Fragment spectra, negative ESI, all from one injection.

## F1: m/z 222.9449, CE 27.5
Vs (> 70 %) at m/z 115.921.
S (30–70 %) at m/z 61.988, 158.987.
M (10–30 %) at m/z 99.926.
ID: Reads as inorganic or metal-containing ion.

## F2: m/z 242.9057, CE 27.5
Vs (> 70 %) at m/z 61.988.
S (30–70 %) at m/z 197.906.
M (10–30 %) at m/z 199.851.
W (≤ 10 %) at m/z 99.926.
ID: Reads as inorganic or metal-containing ion.

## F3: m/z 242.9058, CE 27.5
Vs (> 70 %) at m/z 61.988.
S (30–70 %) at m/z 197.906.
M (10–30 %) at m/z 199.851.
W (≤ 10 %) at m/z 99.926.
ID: Reads as inorganic or metal-containing ion.

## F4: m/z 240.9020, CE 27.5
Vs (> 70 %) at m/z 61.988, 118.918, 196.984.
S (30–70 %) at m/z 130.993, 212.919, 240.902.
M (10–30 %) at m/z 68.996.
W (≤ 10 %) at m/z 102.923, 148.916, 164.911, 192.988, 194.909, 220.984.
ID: Reads as inorganic or metal-containing ion.

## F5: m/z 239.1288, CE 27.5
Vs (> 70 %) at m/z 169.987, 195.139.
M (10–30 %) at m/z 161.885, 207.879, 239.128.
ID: Likely formula C13H20O4 ([M-H]-, ion C13H19O4-). Some main peaks are unassigned, so the spectrum may be mixed.

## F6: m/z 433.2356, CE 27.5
Vs (> 70 %) at m/z 152.996.
M (10–30 %) at m/z 61.988, 78.959 [O3P-].
W (≤ 10 %) at m/z 433.236 [precursor].
ID: Best ion formula, uncertain: C21H38O7P-.

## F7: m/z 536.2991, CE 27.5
Vs (> 70 %) at m/z 101.024 [C4H5O3-].
S (30–70 %) at m/z 255.233.
W (≤ 10 %) at m/z 68.891, 196.038, 452.279 [C21H43NO7P- (loss of C4H4O2)].
ID: Probably PE 20:1;O, C25H48NO9P, as [M-H]-.

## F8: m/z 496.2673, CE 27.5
Vs (> 70 %) at m/z 255.233.
M (10–30 %) at m/z 152.996.
W (≤ 10 %) at m/z 68.946, 78.959 [O3P-], 210.053 [C6H13NO5P-], 256.236, 257.239, 271.227 [C16H31O3-], 466.293.
ID: Tentatively the lipid LPS 16:0 (C22H44NO9P, [M-H]-).

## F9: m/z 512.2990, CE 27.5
Vs (> 70 %) at m/z 255.233.
M (10–30 %) at m/z 68.972, 78.959 [O3P-], 152.996, 464.277 [C22H43NO7P- (loss of CH4O2)].
ID: Best ion formula, uncertain: C23H47NO9P-. Class: Glycerophospholipids.

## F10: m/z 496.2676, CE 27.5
Vs (> 70 %) at m/z 255.233.
M (10–30 %) at m/z 271.228 [C16H31O3-], 466.293.
W (≤ 10 %) at m/z 78.959 [O3P-], 152.996, 210.054 [C6H13NO5P-], 256.236, 257.240.
ID: Tentatively the lipid LPS 16:0 (C22H44NO9P, [M-H]-).

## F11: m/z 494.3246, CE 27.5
Vs (> 70 %) at m/z 255.233.
M (10–30 %) at m/z 152.996, 269.212 [C16H29O3-].
W (≤ 10 %) at m/z 61.988, 78.959 [O3P-], 238.049 [C7H13NO6P-].
ID: Likely formula C24H50NO7P ([M-H]-, ion C24H49NO7P-).

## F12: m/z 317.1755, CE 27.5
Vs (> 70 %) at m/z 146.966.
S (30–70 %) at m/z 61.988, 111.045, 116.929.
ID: Best ion formula, uncertain: C19H25O4-. This scan alone may not settle the call. Some main peaks are unassigned, so the spectrum may be mixed.

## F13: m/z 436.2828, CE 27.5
Vs (> 70 %) at m/z 152.996, 256.236, 436.285 [precursor].
S (30–70 %) at m/z 78.959 [O3P-], 196.038 [C5H11NO5P-], 255.232.
ID: Best ion formula, uncertain: C21H43NO6P-.

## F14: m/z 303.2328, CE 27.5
Vs (> 70 %) at m/z 303.233 [precursor].
M (10–30 %) at m/z 259.243 [C19H31- (loss of CO2)].
W (≤ 10 %) at m/z 59.014 [C2H3O2-], 70.994, 205.196 [C15H25- (loss of C5H6O2)].
ID: Likely formula C20H32O2 ([M-H]-, ion C20H31O2-). Class: Fatty Acyls.

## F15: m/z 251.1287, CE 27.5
Vs (> 70 %) at m/z 61.988, 120.960, 189.128 [C13H17O- (loss of CH2O3)], 207.139 [C13H19O2- (loss of CO2)], 233.119 [C14H17O3- (loss of H2O)], 251.128 [precursor].
S (30–70 %) at m/z 135.081 [C9H11O- (loss of C5H8O3)].
ID: Composition C14H19O4-; not identified further.

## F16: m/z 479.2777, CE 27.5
Vs (> 70 %) at m/z 283.264 [C18H35O2- (loss of C5H9O6P)].
M (10–30 %) at m/z 78.959 [O3P-], 152.996.
W (≤ 10 %) at m/z 195.007 [C5H8O6P-], 479.276 [precursor].
ID: Tentatively the lipid PA 20:0 (C23H45O8P, [M-H]-).

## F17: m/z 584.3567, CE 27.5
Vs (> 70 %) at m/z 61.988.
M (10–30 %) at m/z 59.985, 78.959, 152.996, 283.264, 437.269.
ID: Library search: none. Ranked ion formulas (unconfirmed): C27H55NO10P-, score 0.74. Under C27H55NO10P-: assigned ions: 283.264 C18H35O2-, 78.959 O3P-.

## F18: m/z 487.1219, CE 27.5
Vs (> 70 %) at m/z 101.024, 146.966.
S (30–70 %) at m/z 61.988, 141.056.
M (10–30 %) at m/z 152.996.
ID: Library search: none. No confident formula.

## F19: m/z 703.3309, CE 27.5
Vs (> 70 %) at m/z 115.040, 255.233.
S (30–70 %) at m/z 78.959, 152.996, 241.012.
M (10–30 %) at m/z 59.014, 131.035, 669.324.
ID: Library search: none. Ranked ion formulas (unconfirmed): C30H56O16P-, score 0.83. Under C30H56O16P-: assigned ions: 241.012 C6H10O8P-, 131.035 C5H7O4-, 115.040 C5H7O3-, 78.959 O3P-, 59.014 C2H3O2-.

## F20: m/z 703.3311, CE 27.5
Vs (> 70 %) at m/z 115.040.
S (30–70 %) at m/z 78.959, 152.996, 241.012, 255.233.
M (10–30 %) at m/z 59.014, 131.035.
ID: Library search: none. Ranked ion formulas (unconfirmed): C30H56O16P-, score 0.85. Top candidate: [M-H]- of C30H57O16P. Under C30H56O16P-: peaks explained: 241.012 C6H10O8P-, 131.035 C5H7O4-, 115.040 C5H7O3-, 78.959 O3P-, 59.014 C2H3O2-.

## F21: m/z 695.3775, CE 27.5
Vs (> 70 %) at m/z 61.988, 78.959 [O3P-], 115.040 [C5H7O3-], 171.102 [C9H15O3-], 255.233.
ID: Best ion formula, uncertain: C33H60O13P-. This scan alone may not settle the call.

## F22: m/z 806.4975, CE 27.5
Vs (> 70 %) at m/z 255.233.
S (30–70 %) at m/z 152.996.
M (10–30 %) at m/z 78.959 [O3P-], 391.225 [C19H36O6P-].
W (≤ 10 %) at m/z 96.970 [H2O4P-], 255.206, 409.236.
ID: Tentatively the lipid PS 38:6 (C44H74NO10P, [M-H]-).

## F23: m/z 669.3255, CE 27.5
Vs (> 70 %) at m/z 115.040 [C5H7O3-].
S (30–70 %) at m/z 255.233.
M (10–30 %) at m/z 59.014 [C2H3O2-], 78.959 [O3P-], 152.996, 241.012 [C6H10O8P-].
W (≤ 10 %) at m/z 61.988.
ID: Probably PI 21:1;O, C30H55O14P, as [M-H]-.

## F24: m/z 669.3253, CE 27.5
Vs (> 70 %) at m/z 115.040 [C5H7O3-].
S (30–70 %) at m/z 241.011 [C6H10O8P-], 255.233.
M (10–30 %) at m/z 59.014 [C2H3O2-], 78.959 [O3P-], 152.996.
W (≤ 10 %) at m/z 61.988, 391.225 [C19H36O6P-], 669.328 [precursor].
ID: Probably PI 21:1;O, C30H55O14P, as [M-H]-.

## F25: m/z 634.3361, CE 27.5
Vs (> 70 %) at m/z 255.233.
S (30–70 %) at m/z 78.959 [O3P-], 152.996.
M (10–30 %) at m/z 155.071 [C8H11O3-], 391.225 [C19H36O6P-], 409.234.
ID: Likely formula C30H54NO11P ([M-H]-, ion C30H53NO11P-).
